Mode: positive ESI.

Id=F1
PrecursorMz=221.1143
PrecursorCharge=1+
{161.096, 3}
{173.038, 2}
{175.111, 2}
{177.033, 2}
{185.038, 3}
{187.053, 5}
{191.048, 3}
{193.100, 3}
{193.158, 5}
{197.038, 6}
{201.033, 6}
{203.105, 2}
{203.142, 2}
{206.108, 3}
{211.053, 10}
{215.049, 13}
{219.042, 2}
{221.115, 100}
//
No annotation. Retention 5.3 min.

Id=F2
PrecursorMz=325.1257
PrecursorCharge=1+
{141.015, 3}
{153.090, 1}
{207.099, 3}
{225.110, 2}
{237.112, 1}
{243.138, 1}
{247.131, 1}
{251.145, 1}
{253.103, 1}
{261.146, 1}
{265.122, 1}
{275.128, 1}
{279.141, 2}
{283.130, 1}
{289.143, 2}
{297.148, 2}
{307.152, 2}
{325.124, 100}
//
Best ion formula, uncertain: C14H22NaO7+. Retention 5.3 min.

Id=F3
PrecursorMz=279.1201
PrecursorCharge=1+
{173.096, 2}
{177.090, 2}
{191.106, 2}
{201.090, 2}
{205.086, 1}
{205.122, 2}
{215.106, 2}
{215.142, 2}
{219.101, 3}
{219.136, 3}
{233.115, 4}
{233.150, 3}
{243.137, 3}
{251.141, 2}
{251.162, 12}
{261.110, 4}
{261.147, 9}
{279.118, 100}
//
The ion is C13H20NaO5+. This ion alone may not settle the call. Retention 5.3 min.

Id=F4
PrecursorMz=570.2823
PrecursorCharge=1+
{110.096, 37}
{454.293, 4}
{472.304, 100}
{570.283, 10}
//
Losses from the precursor: H3PO4 to 472.304. Candidate ion formulas, none certain: C28H45NO9P+ (94% of fragment height). Top candidate: [M+H]+ of C28H44NO9P. If C28H45NO9P+: peaks explained: 472.304 C28H42NO5+, 110.096 C7H12N+. Retention 5.3 min.

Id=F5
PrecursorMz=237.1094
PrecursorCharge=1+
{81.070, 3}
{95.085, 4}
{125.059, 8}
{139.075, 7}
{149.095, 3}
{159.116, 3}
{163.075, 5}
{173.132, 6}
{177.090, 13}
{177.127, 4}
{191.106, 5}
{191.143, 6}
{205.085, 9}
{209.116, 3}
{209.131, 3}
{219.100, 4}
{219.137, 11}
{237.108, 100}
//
Best ion formula, uncertain: C11H18NaO4+. Possibly formed in the source. Retention 5.7 min.

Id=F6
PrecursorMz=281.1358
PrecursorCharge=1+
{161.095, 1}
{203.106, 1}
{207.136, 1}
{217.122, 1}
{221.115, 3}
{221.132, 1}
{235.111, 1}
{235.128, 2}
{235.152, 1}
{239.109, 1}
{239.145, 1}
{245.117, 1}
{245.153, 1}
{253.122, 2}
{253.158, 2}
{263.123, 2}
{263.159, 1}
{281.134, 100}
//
No annotation. Retention 5.7 min.

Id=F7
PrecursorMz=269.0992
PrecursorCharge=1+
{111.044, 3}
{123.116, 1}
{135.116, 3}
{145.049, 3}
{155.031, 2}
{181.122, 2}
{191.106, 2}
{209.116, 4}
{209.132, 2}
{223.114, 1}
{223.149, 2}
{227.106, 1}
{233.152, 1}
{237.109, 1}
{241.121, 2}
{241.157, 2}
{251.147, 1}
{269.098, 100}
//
Small ions: 145.049 C6H9O4+, 111.044 C6H7O2+. Retention 5.9 min.

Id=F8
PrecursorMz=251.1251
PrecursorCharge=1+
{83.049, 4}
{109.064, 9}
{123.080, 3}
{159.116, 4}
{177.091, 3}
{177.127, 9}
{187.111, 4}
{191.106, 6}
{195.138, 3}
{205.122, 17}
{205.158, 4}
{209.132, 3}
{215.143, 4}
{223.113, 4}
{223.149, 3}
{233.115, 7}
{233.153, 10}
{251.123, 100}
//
Best ion formula, uncertain: C12H20NaO4+. A better scan would help confirm this. Retention 6.0 min.

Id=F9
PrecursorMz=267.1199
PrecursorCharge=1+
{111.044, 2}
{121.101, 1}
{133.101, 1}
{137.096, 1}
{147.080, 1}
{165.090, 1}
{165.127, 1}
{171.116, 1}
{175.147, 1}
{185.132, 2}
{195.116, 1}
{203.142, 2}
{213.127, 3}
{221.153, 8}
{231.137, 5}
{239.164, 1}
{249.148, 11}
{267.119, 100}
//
Small ions: 165.127 C11H17O+, 137.096 C9H13O+, 121.101 C9H13+, 111.044 C6H7O2+. Retention 6.3 min.

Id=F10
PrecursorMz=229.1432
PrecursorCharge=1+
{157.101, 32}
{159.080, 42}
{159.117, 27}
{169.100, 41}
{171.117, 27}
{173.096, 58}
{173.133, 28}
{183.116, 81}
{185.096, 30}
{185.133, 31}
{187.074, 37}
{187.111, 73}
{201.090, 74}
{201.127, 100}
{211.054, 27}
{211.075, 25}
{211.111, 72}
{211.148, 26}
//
The ion is C12H21O4+. A better scan would help confirm this. Retention 6.5 min.

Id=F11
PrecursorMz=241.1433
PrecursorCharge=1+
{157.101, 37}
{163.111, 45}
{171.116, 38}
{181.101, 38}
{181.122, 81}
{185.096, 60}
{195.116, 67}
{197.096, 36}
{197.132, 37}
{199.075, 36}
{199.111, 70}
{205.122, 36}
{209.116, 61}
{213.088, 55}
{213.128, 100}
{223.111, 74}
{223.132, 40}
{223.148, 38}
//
Best ion formula, uncertain: C13H21O4+. A better scan would help confirm this. Retention 6.5 min.

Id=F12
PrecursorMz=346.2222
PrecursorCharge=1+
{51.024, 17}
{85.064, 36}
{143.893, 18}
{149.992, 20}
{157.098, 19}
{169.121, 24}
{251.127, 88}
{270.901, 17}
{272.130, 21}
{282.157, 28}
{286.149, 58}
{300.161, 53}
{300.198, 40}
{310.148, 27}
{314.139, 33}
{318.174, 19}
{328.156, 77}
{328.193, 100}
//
Best ion formula, uncertain: C17H32NO6+. This ion alone may not settle the call. Retention 6.6 min.

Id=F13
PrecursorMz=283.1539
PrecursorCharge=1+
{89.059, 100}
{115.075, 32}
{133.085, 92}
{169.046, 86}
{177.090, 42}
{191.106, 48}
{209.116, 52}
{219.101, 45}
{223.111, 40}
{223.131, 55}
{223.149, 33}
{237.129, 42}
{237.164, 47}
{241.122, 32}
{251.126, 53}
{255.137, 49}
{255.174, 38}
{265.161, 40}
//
The ion is C15H23O5+. Retention 6.6 min.

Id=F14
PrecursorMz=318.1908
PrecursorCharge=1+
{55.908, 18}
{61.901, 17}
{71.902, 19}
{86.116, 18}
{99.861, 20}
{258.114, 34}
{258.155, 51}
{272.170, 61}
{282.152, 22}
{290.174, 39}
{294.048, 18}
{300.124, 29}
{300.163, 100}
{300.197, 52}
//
Best ion formula, uncertain: C15H28NO6+. This ion alone may not settle the call. Retention 6.6 min.

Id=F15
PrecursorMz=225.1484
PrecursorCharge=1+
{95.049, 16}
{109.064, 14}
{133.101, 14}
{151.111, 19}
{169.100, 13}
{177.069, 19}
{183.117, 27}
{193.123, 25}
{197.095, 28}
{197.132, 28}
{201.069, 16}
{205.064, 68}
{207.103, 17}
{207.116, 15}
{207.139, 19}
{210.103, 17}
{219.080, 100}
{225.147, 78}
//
Likely formula C13H20O3 ([M+H]+, ion C13H21O3+). Retention 6.6 min.

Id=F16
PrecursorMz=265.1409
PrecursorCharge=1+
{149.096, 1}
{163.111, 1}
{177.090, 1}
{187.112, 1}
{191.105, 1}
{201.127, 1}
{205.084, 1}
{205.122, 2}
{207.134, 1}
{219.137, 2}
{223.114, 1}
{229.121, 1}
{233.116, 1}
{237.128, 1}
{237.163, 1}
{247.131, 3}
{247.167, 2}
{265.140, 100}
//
No annotation. Retention 6.8 min.

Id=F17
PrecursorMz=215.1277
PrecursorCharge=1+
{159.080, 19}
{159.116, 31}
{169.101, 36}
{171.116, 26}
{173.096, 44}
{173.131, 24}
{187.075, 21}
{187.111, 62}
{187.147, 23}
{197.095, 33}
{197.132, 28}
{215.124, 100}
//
Best ion formula, uncertain: C11H19O4+. This ion alone may not settle the call. Retention 6.9 min.

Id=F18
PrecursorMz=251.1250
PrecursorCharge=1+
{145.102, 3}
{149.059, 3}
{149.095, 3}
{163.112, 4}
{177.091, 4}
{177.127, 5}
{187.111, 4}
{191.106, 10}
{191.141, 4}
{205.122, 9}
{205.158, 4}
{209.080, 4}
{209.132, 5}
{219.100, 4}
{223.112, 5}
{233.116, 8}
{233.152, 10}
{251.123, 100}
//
No confident match or formula. Retention 6.9 min.

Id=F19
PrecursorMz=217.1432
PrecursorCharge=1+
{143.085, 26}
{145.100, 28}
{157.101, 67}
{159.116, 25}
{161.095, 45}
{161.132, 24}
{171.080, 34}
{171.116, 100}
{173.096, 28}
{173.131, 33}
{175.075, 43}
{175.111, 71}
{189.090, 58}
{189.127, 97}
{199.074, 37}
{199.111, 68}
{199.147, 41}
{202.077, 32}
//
Likely formula C11H20O4 ([M+H]+, ion C11H21O4+). Retention 7.0 min.

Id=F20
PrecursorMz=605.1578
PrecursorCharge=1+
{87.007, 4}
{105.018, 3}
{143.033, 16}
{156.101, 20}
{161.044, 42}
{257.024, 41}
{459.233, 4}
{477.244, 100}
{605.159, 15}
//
Small ions: 161.044 C6H9O5+, 156.101 C8H14NO2+, 143.033 C6H7O4+. Retention 7.0 min.

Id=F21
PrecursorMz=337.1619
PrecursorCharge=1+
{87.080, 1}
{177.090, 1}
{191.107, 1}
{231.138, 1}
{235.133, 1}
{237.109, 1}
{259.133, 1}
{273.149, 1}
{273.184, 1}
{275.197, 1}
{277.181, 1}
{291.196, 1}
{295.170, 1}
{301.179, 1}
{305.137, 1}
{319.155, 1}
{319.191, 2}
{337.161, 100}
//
Best ion formula, uncertain: C16H26NaO6+. Retention 7.0 min.

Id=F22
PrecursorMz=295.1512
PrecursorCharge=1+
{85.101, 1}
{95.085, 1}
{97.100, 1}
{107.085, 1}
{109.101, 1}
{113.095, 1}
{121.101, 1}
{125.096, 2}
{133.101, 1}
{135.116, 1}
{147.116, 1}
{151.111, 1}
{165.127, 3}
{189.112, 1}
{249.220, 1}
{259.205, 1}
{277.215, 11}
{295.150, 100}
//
Best ion formula, uncertain: C14H24NaO5+. This ion alone may not settle the call. Retention 7.2 min.

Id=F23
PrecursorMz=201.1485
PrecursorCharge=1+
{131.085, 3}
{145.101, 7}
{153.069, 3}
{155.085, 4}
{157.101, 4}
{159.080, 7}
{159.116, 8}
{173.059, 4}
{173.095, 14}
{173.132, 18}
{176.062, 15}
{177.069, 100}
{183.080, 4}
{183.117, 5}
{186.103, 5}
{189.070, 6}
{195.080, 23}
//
Small ions: 159.116 C12H15+. Retention 7.4 min.

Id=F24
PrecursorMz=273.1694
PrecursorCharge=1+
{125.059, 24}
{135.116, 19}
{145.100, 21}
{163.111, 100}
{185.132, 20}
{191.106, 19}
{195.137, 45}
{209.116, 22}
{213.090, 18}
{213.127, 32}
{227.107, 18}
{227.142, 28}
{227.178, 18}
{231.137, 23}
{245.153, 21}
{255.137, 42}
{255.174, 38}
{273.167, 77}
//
Best ion formula, uncertain: C14H25O5+. This ion alone may not settle the call. Retention 7.4 min.

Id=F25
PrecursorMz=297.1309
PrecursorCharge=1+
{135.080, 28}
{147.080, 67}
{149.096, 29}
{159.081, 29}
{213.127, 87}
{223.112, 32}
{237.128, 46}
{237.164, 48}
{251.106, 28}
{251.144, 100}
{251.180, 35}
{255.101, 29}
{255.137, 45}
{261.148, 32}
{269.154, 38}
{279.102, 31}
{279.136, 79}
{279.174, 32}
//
Small ions: 135.080 C9H11O+. Retention 7.5 min.

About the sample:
Source given for the study: environmental samples
Instrument: LTQ Orbitrap Elite
Material: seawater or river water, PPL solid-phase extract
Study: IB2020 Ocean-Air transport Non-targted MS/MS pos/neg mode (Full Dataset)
